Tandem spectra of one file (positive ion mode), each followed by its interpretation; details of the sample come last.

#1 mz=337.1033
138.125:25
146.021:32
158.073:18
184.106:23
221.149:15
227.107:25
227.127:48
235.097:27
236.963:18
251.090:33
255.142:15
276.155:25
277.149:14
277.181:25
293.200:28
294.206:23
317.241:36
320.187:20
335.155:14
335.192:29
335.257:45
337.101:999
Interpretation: Ion formula probably C18H18NaO5+. This ion alone may not settle the call. Eluted at 185 s.

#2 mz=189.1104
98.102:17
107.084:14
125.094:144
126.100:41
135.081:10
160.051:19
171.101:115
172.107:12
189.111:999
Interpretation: [M+H]+ of C9H16O4; best candidate, uncertain: Azelaic acid, O=C(O)CCCCCCCC(=O)O. Eluted at 186 s.

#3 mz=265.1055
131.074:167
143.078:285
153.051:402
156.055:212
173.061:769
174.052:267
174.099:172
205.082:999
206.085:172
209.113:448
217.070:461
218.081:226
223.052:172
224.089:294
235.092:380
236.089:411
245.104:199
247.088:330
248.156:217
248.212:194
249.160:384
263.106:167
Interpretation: Composition C14H17O5+; not identified further. A better scan would help confirm this. Eluted at 186 s.

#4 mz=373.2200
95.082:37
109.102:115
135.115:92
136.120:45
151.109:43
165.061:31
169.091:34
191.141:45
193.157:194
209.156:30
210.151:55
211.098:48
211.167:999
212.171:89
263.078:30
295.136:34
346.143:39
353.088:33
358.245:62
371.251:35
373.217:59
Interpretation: Ion C19H33O7+, likely [M+H]+ of C19H32O7; structure open. A better scan would help confirm this. Estimated probability 0.78. Eluted at 186 s.
Fragment ions: m/z 109.102 C8H13+ | m/z 211.098 C11H15O4+ | m/z 211.167 C13H23O2+ | m/z 373.217 C19H33O7+ (precursor)

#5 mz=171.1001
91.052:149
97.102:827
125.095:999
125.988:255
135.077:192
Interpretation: Ion formula probably C9H15O3+. Estimated probability 0.77. Eluted at 187 s.
Fragment ions: m/z 97.102 C7H13+ (loss of C2H2O3) | m/z 125.095 C8H13O+ (loss of CH2O2)
Chance of each structure for C9H14O3 [M+H]+: 0.06 3,3,4,4-tetramethyloxane-2,6-dione, CC1(C)CC(=O)OC(=O)C1(C)C | 0.04 3,3,4,5-tetramethyloxane-2,6-dione, CC1C(=O)OC(=O)C(C)(C)C1C | 0.04 3,3,5,5-tetramethyloxane-2,6-dione, CC1(C)CC(C)(C)C(=O)OC1=O | 0.86 not listed

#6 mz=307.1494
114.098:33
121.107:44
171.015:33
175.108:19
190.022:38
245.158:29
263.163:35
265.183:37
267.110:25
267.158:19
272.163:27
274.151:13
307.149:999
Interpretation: Ion formula probably C15H24NaO5+. A better scan would help confirm this. Eluted at 188 s.

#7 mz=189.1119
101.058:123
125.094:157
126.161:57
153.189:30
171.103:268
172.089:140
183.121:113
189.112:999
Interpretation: Composition C9H17O4+; not identified further. A better scan would help confirm this. Eluted at 188 s.

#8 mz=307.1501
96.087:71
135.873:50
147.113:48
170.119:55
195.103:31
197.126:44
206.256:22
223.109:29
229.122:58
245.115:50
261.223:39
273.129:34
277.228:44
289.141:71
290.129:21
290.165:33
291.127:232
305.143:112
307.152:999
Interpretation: Ion formula probably C15H24NaO5+. A better scan would help confirm this. Eluted at 189 s.

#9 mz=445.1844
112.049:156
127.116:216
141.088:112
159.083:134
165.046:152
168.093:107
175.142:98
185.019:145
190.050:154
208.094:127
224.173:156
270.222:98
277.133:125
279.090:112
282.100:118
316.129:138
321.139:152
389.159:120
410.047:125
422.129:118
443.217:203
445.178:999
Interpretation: Low-mass fragments fit 112.049 C4H6N3O+. No formula scored well. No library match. Eluted at 189 s.

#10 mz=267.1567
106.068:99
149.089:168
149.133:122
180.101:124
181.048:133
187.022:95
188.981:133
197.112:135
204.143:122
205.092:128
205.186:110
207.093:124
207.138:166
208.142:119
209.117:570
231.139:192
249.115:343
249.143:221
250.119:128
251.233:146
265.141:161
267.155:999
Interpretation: No formula scored well. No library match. Eluted at 189 s.

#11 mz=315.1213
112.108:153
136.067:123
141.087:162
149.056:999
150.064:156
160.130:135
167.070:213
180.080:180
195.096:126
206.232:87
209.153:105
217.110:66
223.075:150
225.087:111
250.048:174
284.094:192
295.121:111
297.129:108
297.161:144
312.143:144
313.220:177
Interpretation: Composition C18H19O5+; not identified further. A better scan would help confirm this. Some main peaks are unassigned, so the spectrum may be mixed. Eluted at 190 s.

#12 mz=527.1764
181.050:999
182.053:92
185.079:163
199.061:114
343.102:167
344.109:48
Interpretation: Ion C24H31O13+, likely [M+H]+ of C24H30O13; structure open. A better scan would help confirm this. Estimated probability 0.77. Eluted at 193 s.
Fragment ions: m/z 181.050 C9H9O4+ | m/z 199.061 C9H11O5+ | m/z 343.102 C15H19O9+
Chance of each structure for C24H30O13 [M+H]+: 0.17 COc1cc(C(=O)OCC2OC(Oc3cc(OC)c(OC)c(OC)c3)C(O)C(O)C2O)cc(OC)c1O | 0.03 COc1cc(OC)c(OC2OC(COC(=O)c3cc(OC)c(O)c(OC)c3)C(O)C(O)C2O)c(OC)c1 (in silico) | 0.80 not listed

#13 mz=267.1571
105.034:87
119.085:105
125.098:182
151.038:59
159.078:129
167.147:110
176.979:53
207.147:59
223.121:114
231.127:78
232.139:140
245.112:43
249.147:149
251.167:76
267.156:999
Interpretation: Ion formula probably C15H23O4+. A better scan would help confirm this. Eluted at 193 s.

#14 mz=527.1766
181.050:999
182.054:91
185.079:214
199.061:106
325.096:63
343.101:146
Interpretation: [M+H]+ of C24H30O13; a weak lead is COc1cc(C(=O)OCC2OC(Oc3cc(OC)c(OC)c(OC)c3)C(O)C(O)C2O)cc(OC)c1O or something close to it. Class: Tannins. Estimated probability 0.53. Eluted at 194 s.
Fragment ions: m/z 181.050 C9H9O4+ | m/z 199.061 C9H11O5+ | m/z 343.101 C15H19O9+
Chance of each structure for C24H30O13 [M+H]+: 0.12 COc1cc(C(=O)OCC2OC(Oc3cc(OC)c(OC)c(OC)c3)C(O)C(O)C2O)cc(OC)c1O | 0.04 COc1cc(OC)c(OC2OC(COC(=O)c3cc(OC)c(O)c(OC)c3)C(O)C(O)C2O)c(OC)c1 (in silico) | 0.84 not listed

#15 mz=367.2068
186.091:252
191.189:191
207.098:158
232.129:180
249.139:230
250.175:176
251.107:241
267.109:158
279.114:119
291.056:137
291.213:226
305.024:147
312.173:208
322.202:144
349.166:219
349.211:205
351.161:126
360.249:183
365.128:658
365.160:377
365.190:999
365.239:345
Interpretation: Ion formula probably C18H32NaO6+. A better scan would help confirm this. Eluted at 195 s.

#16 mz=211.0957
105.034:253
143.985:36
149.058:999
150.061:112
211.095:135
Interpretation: Composition C11H15O4+; not identified further. A better scan would help confirm this. Some main peaks are unassigned, so the spectrum may be mixed. Eluted at 196 s.

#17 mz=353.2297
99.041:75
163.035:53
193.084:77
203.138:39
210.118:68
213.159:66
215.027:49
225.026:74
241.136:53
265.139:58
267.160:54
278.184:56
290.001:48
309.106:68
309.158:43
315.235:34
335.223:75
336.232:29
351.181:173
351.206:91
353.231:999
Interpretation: Ion formula probably C20H33O5+. A better scan would help confirm this. Eluted at 196 s.

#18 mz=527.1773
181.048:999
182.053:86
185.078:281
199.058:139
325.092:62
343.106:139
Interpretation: Ion C24H31O13+, likely [M+H]+ of C24H30O13; structure open. A better scan would help confirm this. Estimated probability 0.77. Eluted at 197 s.
Fragment ions: m/z 181.048 C9H9O4+ | m/z 325.092 C15H17O8+
Chance of each structure for C24H30O13 [M+H]+: 0.16 COc1cc(C(=O)OCC2OC(Oc3cc(OC)c(OC)c(OC)c3)C(O)C(O)C2O)cc(OC)c1O | 0.84 not listed

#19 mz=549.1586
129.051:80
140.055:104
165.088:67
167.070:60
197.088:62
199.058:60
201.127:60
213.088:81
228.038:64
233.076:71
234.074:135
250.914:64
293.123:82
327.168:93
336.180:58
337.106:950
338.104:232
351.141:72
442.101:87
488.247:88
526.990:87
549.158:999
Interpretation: Ion formula probably C24H30NaO13+. A better scan would help confirm this. Estimated probability 0.79. Eluted at 197 s.
Fragment ions: m/z 129.051 C4H10NaO3+ | m/z 165.088 C8H14NaO2+ | m/z 167.070 C9H11O3+ | m/z 201.127 C14H17O+ | m/z 213.088 C12H14NaO2+ | m/z 293.123 C12H21O8+ | m/z 337.106 C18H18NaO5+ | m/z 549.158 C24H30NaO13+ (precursor)

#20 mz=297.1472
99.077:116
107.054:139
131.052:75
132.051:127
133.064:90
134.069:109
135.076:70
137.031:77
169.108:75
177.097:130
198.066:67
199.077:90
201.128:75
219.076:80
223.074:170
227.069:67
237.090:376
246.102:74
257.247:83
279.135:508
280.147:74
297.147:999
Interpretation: Ion formula probably C19H21O3+. Eluted at 198 s.

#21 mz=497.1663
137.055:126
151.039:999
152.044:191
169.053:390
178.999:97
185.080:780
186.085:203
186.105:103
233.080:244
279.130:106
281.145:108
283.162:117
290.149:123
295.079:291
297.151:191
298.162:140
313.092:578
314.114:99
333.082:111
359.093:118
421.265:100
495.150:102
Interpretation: Ion formula probably C23H29O12+. Estimated probability 0.84. Eluted at 198 s.
Fragment ions: m/z 151.039 C8H7O3+ | m/z 185.080 C9H13O4+ | m/z 233.080 C13H13O4+ | m/z 295.079 C14H15O7+ | m/z 313.092 C14H17O8+ | m/z 333.082 C13H17O10+
Chance of each structure for C23H28O12 [M+H]+: 0.14 COc1cc(C(=O)OCC2OC(Oc3cc(OC)c(OC)c(OC)c3)C(O)C(O)C2O)ccc1O | 0.86 not listed

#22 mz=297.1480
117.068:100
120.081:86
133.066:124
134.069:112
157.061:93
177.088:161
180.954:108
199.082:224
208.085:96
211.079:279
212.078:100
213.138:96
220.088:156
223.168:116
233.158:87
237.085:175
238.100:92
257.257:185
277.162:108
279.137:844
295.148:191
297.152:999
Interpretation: Losses from the precursor: H2O to 279.137. Low-mass fragments fit 120.081 C8H10N+. No formula scored well. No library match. Eluted at 199 s.

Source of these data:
Species: Homo sapiens
MS platform: maXis
Preparation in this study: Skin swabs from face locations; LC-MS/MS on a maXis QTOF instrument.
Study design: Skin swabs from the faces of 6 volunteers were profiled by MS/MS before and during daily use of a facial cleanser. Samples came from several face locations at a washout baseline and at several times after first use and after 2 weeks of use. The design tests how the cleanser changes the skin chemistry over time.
Time: day 1, 4 hours after first use
Material: facial skin swab
Treatment: Colgate facial cleanser
Project: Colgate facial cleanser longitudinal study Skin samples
